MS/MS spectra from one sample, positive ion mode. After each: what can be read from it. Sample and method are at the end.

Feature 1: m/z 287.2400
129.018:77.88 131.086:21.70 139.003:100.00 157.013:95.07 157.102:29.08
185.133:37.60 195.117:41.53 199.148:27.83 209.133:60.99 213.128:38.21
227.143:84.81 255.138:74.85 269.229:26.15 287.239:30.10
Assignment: Losses from the precursor: H2O to 269.229. No confident formula. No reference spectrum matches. Elutes at 9.8 min.

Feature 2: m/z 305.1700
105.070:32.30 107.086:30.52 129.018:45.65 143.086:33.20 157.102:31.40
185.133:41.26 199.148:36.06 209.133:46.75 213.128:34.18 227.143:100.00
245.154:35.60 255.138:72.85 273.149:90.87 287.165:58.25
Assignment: Low-mass fragments fit 157.102 C12H13+, 143.086 C11H11+, 129.018 C5H5O4+, 107.086 C8H11+, 105.070 C8H9+. No confident formula. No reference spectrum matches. Elutes at 9.8 min.

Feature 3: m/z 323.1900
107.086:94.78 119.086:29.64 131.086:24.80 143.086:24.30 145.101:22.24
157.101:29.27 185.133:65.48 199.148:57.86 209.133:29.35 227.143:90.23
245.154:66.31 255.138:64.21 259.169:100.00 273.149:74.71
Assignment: Low-mass fragments fit 157.101 C12H13+, 143.086 C11H11+, 119.086 C9H11+, 107.086 C8H11+. No confident formula. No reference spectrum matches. Elutes at 9.8 min.

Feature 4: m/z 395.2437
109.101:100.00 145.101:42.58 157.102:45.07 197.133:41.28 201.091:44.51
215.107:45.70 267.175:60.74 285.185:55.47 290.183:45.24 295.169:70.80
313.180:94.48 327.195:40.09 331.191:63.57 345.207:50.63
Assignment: Tentative formulas, best first: C22H35O6+ 0.81. If C22H35O6+: main product ions: 345.207 C21H29O4+, 331.191 C20H27O4+, 327.195 C21H27O3+, 313.180 C20H25O3+, 295.169 C20H23O2+, 285.185 C19H25O2+, 267.175 C19H23O+, 215.107 C14H15O2+, 201.091 C13H13O2+, 197.133 C15H17+, 157.102 C12H13+, 109.101 C8H13+. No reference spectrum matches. Elutes at 9.9 min.

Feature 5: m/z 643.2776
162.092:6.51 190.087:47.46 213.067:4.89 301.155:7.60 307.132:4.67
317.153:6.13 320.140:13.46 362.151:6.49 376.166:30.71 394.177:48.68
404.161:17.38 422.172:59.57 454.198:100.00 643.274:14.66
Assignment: Ion C35H39N4O8+, likely [M+H]+ of C35H38N4O8; structure open. Likely class: Tetrapyrroles and derivatives. Elutes at 9.9 min.
Fragment ions: 162.092 = C10H12NO+ | 190.087 = C11H12NO2+ | 213.067 = C12H9N2O2+ | 301.155 = C17H21N2O3+ | 317.153 = C22H21O2+ | 320.140 = C19H18N3O2+ | 362.151 = C21H20N3O3+ | 376.166 = C22H22N3O3+ | 394.177 = C22H24N3O4+ | 404.161 = C23H22N3O4+ | 422.172 = C23H24N3O5+ | 454.198 = C24H28N3O6+ | 643.274 = C35H39N4O8+ precursor

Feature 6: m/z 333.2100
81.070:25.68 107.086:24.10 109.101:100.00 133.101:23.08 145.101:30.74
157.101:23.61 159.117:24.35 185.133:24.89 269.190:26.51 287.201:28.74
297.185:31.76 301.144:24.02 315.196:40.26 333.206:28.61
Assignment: Low-mass fragments fit 159.117 C12H15+, 157.101 C12H13+, 133.101 C10H13+, 109.101 C8H13+, 107.086 C8H11+, 81.070 C6H9+. No confident formula. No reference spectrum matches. Elutes at 9.9 min.

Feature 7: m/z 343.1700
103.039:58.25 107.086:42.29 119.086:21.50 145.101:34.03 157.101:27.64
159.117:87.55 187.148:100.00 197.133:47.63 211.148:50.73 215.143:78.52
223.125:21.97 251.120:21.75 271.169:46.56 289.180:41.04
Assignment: Tentative formulas, best first: C24H23O2+ 0.51. If C24H23O2+: peaks explained: 211.148 C16H19+, 197.133 C15H17+, 159.117 C12H15+, 157.101 C12H13+, 119.086 C9H11+, 107.086 C8H11+. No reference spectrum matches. Elutes at 10.0 min.

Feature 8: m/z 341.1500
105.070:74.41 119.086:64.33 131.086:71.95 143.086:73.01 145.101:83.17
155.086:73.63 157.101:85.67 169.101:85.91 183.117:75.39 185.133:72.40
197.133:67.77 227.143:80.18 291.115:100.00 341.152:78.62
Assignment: Low-mass fragments fit 169.101 C13H13+, 157.101 C12H13+, 155.086 C12H11+, 143.086 C11H11+, 119.086 C9H11+, 105.070 C8H9+. No confident formula. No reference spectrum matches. Elutes at 10.0 min.

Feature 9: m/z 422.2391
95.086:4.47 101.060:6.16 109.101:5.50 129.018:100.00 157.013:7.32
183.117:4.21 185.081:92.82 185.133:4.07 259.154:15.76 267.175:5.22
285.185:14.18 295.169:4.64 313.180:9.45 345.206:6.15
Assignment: Best ion formula, uncertain: C19H36NO9+. This scan alone may not settle the call. Elutes at 10.1 min.
Fragment ions: 95.086 = C7H11+ | 101.060 = C5H9O2+ | 109.101 = C8H13+ | 129.018 = C5H5O4+ | 157.013 = C6H5O5+ | 183.117 = C14H15+ | 185.081 = C9H13O4+ | 185.133 = C14H17+ | 259.154 = C13H23O5+

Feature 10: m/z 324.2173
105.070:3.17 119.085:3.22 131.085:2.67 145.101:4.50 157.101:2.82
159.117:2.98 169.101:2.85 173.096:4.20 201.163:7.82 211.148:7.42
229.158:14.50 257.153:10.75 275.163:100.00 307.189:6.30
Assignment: Ion C18H30NO4+, likely [M+NH4]+ of C18H26O4; structure open. Elutes at 10.1 min.

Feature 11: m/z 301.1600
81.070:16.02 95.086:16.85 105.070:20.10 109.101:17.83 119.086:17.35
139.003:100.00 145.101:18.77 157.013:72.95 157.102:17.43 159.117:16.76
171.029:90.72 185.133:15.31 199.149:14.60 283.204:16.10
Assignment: Low-mass fragments fit 157.102 C12H13+, 119.086 C9H11+, 109.101 C8H13+, 105.070 C8H9+, 95.086 C7H11+, 81.070 C6H9+. No confident formula. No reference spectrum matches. Elutes at 10.1 min.

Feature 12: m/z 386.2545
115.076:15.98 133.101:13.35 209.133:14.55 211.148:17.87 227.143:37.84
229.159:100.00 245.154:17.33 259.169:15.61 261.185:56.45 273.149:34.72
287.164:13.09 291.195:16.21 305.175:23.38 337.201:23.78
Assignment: Ion C20H36NO6+, likely [M+NH4]+ of C20H32O6; structure open. This scan alone may not settle the call. Elutes at 10.1 min.
Fragment ions: 115.076 = C6H11O2+ | 133.101 = C10H13+ | 209.133 = C16H17+ | 211.148 = C16H19+ | 259.169 = C17H23O2+ | 261.185 = C17H25O2+ | 273.149 = C17H21O3+ | 287.164 = C18H23O3+ (C2H13NO3 lost) | 291.195 = C18H27O3+ (C2H9NO3 lost) | 305.175 = C18H25O4+ (C2H11NO2 lost) | 337.201 = C19H29O5+ (CH7NO lost)

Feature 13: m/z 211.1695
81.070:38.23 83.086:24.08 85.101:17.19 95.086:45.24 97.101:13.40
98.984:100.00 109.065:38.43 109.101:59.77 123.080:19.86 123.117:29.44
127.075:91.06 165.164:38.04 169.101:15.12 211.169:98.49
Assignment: Ion C13H23O2+, likely [M+H]+ of C13H22O2; structure open. Elutes at 10.2 min.
Fragment ions: 81.070 = C6H9+ | 83.086 = C6H11+ | 85.101 = C6H13+ | 95.086 = C7H11+ | 97.101 = C7H13+ | 109.065 = C7H9O+ | 109.101 = C8H13+ | 123.080 = C8H11O+ (C5H12O lost) | 123.117 = C9H15+ (C4H8O2 lost) | 127.075 = C7H11O2+ (C6H12 lost) | 165.164 = C12H21+ (CH2O2 lost) | 211.169 = C13H23O2+ precursor

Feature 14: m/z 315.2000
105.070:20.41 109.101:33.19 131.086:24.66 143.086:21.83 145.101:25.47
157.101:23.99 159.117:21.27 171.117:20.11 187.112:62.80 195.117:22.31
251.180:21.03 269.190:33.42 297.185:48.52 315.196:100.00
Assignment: Reads as calcium adduct ion (CaC16H34NCl+). Elutes at 10.2 min.

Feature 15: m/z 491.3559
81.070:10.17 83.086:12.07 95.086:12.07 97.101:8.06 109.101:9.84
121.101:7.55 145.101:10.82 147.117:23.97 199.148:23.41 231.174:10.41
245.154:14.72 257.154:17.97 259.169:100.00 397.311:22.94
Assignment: Tentative formulas, best first: C30H51O3S+ 0.51. If C30H51O3S+: peaks explained: 397.311 C27H41O2+, 259.169 C17H23O2+, 257.154 C17H21O2+, 245.154 C16H21O2+, 231.174 C16H23O+, 199.148 C15H19+, 147.117 C11H15+, 121.101 C9H13+, 109.101 C8H13+, 97.101 C7H13+, 95.086 C7H11+, 83.086 C6H11+, 81.070 C6H9+. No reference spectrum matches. Elutes at 10.2 min.

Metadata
Source given for the study: environmental samples
Instrument: Q Exactive
Study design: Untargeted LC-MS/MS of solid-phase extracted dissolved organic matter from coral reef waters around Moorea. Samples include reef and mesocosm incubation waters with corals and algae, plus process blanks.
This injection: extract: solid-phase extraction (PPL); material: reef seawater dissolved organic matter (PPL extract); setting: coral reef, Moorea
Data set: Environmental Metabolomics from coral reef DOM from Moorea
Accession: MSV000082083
